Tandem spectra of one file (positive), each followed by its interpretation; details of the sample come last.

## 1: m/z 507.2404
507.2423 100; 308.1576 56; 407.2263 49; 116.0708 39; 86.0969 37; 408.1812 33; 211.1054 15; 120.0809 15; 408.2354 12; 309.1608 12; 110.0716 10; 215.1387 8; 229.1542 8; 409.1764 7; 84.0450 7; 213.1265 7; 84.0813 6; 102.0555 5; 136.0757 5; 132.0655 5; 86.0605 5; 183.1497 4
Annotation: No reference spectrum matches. No formula scored well. By mass alone: 136.0757 C8H10NO+, 132.0655 C5H10NO3+, 120.0809 C8H10N+, 116.0708 C5H10NO2+, 110.0716 C5H8N3+, 102.0555 C4H8NO2+, 86.0969 C5H12N+, 84.0813 C5H10N+. Commonly read as 120.0809 (phenylalanine immonium), 110.0716 (histidine immonium), 86.0969 (leucine or isoleucine immonium), though other structures fit. Retention 2.0 min.

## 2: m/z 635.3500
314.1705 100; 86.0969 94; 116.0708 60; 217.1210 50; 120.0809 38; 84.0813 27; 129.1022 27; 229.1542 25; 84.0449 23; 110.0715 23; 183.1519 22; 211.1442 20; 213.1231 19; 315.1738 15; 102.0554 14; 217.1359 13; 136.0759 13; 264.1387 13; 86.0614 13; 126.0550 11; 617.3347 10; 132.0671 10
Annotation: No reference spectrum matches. No formula scored well. By mass alone: 129.1022 C6H13N2O+, 120.0809 C8H10N+, 116.0708 C5H10NO2+, 110.0715 C5H8N3+, 102.0554 C4H8NO2+, 86.0969 C5H12N+, 84.0813 C5H10N+, 84.0449 C4H6NO+. Commonly read as 120.0809 (phenylalanine immonium), 110.0715 (histidine immonium), 86.0969 (leucine or isoleucine immonium), though other structures fit. Retention 1.9 min.

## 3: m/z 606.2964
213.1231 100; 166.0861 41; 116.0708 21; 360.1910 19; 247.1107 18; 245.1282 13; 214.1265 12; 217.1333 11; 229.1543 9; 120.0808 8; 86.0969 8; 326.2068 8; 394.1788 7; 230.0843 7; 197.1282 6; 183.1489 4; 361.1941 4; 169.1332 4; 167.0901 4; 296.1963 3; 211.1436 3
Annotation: Peaks explained: 247.1107 C10H19N2O3S+, 213.1231 C10H17N2O3+, 166.0861 C9H12NO2+, 116.0708 C5H10NO2+. Ion C29H44N5O7S+, likely [M+H]+ of C29H43N5O7S; structure open. Likely class: Polypeptides. Estimated probability 0.83. Retention 2.0 min.

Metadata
Source: Rothia sp.
Mass spectrometer: Q-Exactive
Preparation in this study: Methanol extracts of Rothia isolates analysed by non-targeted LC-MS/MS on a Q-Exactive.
Study design: Non-targeted LC-MS/MS profiling of methanol extracts from two Rothia isolates, with an agar blank, to look at their metabolites including valinomycin. The design compares two isolates.
Strain: isolate 32
Extract: methanol
Title: Rothia Isolates
Accession: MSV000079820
